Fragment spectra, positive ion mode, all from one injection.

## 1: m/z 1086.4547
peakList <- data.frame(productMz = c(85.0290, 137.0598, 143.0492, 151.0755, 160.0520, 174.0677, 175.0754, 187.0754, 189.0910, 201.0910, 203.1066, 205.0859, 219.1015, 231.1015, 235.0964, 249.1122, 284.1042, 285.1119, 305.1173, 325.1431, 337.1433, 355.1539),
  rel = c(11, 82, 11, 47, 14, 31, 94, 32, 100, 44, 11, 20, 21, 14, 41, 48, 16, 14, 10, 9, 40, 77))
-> Low-mass fragments fit 85.0290 C4H5O2+. Collision energy 27.5.

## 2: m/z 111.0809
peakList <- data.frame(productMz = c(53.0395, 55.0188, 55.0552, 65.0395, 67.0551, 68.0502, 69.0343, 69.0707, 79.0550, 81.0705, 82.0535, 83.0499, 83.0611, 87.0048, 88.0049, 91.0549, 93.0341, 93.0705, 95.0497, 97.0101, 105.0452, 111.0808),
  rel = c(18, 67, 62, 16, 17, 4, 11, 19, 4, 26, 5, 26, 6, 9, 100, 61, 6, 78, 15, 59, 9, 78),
  label = c("C4H5+ (loss of C3H6O)", "C3H3O+ (loss of C4H8)", "C4H7+ (loss of C3H4O)", "C5H5+ (loss of C2H6O)", "C5H7+ (loss of C2H4O)", NA, "C4H5O+ (loss of C3H6)", "C5H9+ (loss of C2H2O)", "C6H7+ (loss of CH4O)", "C6H9+ (loss of CH2O)", NA, "C5H7O+ (loss of C2H4)", NA, NA, NA, NA, NA, "C7H9+ (loss of H2O)", "C6H7O+ (loss of CH4)", NA, NA, "C7H11O+ (precursor)"))
-> Likely formula C7H10O ([M+H]+, ion C7H11O+). Collision energy 27.5.
Possible structures for C7H10O [M+H]+ (probability): 3-cyclohexene-1-carboxaldehyde, O=CC1CC=CCC1, p=0.36; not listed, p=0.64

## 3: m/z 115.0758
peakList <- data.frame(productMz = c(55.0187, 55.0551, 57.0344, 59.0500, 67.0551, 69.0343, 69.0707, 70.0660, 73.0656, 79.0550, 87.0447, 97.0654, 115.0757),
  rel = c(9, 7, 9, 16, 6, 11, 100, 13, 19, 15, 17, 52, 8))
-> Precursor loses H2O to 97.0654, C2H4 to 87.0447, C2H2O to 73.0656, CH2O2 to 69.0707. Low-mass fragments fit 97.0654 C6H9O+, 87.0447 C4H7O2+. Collision energy 27.5.

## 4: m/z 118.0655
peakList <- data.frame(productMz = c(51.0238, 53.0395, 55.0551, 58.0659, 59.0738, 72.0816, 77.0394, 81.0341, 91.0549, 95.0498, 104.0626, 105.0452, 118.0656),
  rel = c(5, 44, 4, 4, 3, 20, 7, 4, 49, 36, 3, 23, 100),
  label = c("C4H3+ (loss of C4H5N)", "C4H5+ (loss of C4H3N)", NA, NA, NA, NA, "C6H5+ (loss of C2H3N)", NA, "C7H7+ (loss of HCN)", NA, NA, NA, "C8H8N+ (precursor)"))
-> Tentative composition C8H8N+. Collision energy 27.5.

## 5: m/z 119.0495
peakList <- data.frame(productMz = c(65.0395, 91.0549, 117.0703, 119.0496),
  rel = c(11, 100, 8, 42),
  label = c("C5H5+ (loss of C3H2O)", "C7H7+ (loss of CO)", NA, "C8H7O+ (precursor)"))
-> Ion formula C8H7O+; adduct and structure open. Collision energy 27.5.
Possible structures (probability): Phenylacetic acid, O=C(O)Cc1ccccc1 as [M+H-H2O]+, p=0.30; 4-ethenylidenecyclohexa-2,5-dien-1-one, C=C=C1C=CC(=O)C=C1 as [M+H]+, p=0.04; not listed, p=0.66

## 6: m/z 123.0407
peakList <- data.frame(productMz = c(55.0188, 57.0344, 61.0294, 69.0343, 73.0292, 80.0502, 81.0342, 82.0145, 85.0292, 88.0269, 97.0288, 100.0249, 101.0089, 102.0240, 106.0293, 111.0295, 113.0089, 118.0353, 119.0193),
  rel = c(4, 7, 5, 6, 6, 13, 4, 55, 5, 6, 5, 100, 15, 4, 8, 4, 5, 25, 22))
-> Likely magnesium adduct ion: MgC4H7N2O+. Collision energy 27.5.

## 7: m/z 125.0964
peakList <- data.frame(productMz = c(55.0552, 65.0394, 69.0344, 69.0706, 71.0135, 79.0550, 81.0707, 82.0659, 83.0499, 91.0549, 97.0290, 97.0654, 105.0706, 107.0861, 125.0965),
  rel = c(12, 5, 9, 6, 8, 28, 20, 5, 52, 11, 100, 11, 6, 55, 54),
  label = c("C4H7+ (loss of C4H6O)", "C5H5+ (loss of C3H8O)", "C4H5O+ (loss of C4H8)", "C5H9+ (loss of C3H4O)", NA, "C6H7+ (loss of C2H6O)", "C6H9+ (loss of C2H4O)", NA, "C5H7O+ (loss of C3H6)", "C7H7+ (loss of CH6O)", NA, "C6H9O+ (loss of C2H4)", NA, "C8H11+ (loss of H2O)", "C8H13O+ (precursor)"))
-> Likely formula C8H12O ([M+H]+, ion C8H13O+). Collision energy 27.5.

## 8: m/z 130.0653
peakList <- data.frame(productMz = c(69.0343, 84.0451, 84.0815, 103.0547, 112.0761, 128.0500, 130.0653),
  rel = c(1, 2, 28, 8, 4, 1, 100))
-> Tentative composition C9H8N+. The call may need more than this one scan. Collision energy 27.5.

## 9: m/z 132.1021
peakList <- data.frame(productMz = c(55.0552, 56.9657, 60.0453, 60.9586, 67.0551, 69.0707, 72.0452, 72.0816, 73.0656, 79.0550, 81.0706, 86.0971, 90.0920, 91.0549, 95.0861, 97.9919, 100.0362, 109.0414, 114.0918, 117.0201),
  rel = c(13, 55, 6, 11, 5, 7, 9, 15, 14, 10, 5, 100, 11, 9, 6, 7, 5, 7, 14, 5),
  label = c("C4H7+ (loss of C2H7NO2)", NA, "C2H6NO+ (loss of C4H8O)", NA, "C5H7+ (loss of CH7NO2)", "C5H9+ (loss of CH5NO2)", "C3H6NO+ (loss of C3H8O)", "C4H10N+ (loss of C2H4O2)", "C4H9O+ (loss of C2H5NO)", "C6H7+ (loss of 2 H2O + NH3)", NA, "C5H12N+ (loss of CH2O2)", "C4H12NO+ (loss of C2H2O)", NA, NA, NA, NA, NA, "C6H12NO+ (loss of H2O)", NA))
-> Likely formula C6H13NO2 ([M+H]+, ion C6H14NO2+). Collision energy 27.5.
Possible structures for C6H13NO2 [M+H]+ (probability): Leucine, CC(C)CC(N)C(=O)O, p=0.07; 2-hydroxy-4-methylpentanamide, CC(C)CC(O)C(N)=O, p=0.05; Norleucine, CCCCC(N)C(=O)O, p=0.04; not listed, p=0.84

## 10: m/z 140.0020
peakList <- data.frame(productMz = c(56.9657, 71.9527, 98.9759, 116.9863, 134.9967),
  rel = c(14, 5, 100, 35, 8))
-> Reads as inorganic or metal-containing ion. Collision energy 27.5.

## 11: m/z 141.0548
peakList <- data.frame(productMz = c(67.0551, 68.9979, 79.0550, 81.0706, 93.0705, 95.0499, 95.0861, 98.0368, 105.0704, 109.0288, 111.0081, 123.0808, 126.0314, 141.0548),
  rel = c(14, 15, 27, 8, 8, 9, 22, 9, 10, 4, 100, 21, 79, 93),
  label = c("C5H7+ (loss of C2H2O3)", "C3HO2+ (loss of C4H8O)", "C6H7+ (loss of CH2O3)", NA, NA, "C6H7O+ (loss of CH2O2)", NA, NA, NA, "C6H5O2+ (loss of CH4O)", "C5H3O3+ (loss of C2H6)", NA, "C6H6O3+•", "C7H9O3+ (precursor)"))
-> Likely formula C7H8O3 ([M+H]+, ion C7H9O3+). Collision energy 27.5.

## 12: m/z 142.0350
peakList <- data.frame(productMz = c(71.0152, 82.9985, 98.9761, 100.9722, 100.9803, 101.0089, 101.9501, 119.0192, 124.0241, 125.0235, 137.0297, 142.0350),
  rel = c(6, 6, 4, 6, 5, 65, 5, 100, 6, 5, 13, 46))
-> Likely magnesium adduct ion: MgC4H8NO3+. Collision energy 27.5.

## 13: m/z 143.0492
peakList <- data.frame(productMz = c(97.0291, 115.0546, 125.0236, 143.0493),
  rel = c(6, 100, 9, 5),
  label = c(NA, "C9H7+ (loss of CO)", NA, "C10H7O+ (precursor)"))
-> Likely formula C10H6O ([M+H]+, ion C10H7O+). Collision energy 27.5.

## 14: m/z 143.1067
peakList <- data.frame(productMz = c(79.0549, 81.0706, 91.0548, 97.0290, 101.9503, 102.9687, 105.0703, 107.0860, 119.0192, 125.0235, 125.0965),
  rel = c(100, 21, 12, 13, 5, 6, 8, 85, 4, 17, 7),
  label = c("C6H7+ (loss of C2H8O2)", "C6H9+ (loss of C2H6O2)", "C7H7+ (loss of CH8O2)", NA, NA, NA, NA, "C8H11+ (loss of 2 H2O)", NA, NA, "C8H13O+ (loss of H2O)"))
-> Likely formula C8H14O2 ([M+H]+, ion C8H15O2+). Collision energy 27.5.

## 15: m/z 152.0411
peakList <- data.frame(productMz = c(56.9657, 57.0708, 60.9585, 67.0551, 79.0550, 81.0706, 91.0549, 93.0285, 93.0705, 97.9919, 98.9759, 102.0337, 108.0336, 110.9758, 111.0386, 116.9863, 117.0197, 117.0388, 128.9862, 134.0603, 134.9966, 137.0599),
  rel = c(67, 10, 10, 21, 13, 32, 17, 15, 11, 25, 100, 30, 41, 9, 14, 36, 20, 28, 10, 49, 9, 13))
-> Low-mass fragments fit 91.0549 C7H7+. Collision energy 27.5.

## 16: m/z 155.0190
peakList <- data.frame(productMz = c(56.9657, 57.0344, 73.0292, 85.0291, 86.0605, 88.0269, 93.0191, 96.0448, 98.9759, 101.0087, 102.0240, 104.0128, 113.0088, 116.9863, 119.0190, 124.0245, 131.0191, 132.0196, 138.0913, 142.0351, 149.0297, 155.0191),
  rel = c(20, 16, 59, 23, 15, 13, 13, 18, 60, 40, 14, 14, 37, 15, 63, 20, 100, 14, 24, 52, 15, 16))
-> Precursor loses C2H2O to 113.0088. Low-mass fragments fit 85.0291 C4H5O2+. Collision energy 27.5.

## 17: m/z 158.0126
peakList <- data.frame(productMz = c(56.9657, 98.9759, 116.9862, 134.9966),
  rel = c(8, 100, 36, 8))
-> Likely calcium adduct ion: CaC4H8NO3+. Collision energy 27.5.

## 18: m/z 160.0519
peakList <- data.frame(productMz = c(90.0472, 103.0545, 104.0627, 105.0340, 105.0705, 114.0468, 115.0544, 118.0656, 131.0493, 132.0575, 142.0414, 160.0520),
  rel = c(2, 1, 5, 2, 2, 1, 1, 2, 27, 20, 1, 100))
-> Precursor loses CO to 132.0575. Low-mass fragments fit 105.0705 C8H9+. Collision energy 27.5.

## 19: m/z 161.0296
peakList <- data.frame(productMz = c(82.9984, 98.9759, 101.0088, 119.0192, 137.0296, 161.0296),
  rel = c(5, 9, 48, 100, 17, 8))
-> Likely magnesium adduct ion: MgC4H9O5+. Collision energy 27.5.

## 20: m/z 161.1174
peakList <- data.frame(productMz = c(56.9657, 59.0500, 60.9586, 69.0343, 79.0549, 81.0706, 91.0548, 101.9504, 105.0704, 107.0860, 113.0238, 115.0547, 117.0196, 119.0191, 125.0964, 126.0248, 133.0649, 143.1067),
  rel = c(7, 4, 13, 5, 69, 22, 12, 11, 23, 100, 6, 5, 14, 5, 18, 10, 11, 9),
  label = c(NA, "C3H7O+", NA, "C4H5O+ (loss of C4H12O2)", "C6H7+ (loss of C2H10O3)", "C6H9+ (loss of C2H8O3)", "C7H7+ (loss of CH10O3)", NA, NA, "C8H11+ (loss of 3 H2O)", NA, NA, NA, NA, "C8H13O+ (loss of 2 H2O)", NA, NA, "C8H15O2+ (loss of H2O)"))
-> Likely formula C8H16O3 ([M+H]+, ion C8H17O3+). Collision energy 27.5.

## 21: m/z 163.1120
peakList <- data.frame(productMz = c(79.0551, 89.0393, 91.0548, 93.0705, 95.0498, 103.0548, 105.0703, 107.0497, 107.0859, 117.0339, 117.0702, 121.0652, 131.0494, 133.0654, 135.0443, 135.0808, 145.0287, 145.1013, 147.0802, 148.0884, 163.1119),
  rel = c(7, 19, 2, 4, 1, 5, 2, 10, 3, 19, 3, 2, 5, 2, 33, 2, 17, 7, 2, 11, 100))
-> Ion formula C11H15O+; adduct and structure open. Collision energy 27.5.

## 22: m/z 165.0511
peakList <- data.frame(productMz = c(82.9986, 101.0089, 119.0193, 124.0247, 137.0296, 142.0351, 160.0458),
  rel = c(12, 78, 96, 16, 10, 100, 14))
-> Likely magnesium adduct ion: MgC6H9N2O2+. Collision energy 27.5.

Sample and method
Organism listed for the study: Forsythia viridissima
Instrument: Q Exactive
Data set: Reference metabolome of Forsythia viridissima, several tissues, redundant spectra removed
